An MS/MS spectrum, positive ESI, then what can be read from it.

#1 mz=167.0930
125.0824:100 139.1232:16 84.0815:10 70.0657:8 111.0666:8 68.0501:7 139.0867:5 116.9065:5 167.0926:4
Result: Losses from the precursor: C2H2O to 125.0824. C7H11N4O+; most likely C7H10N4O as [M+H]+. No structure assigned. Estimated probability 0.74. Elutes at 30 s.

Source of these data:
Organism: Bacillus subtilis
Study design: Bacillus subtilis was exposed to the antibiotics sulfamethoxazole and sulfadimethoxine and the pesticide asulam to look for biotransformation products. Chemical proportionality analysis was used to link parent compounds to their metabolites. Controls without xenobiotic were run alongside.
Treatment: sulfadimethoxine
Title: ChemProp2-Xenobiotic Metabolism
Tags: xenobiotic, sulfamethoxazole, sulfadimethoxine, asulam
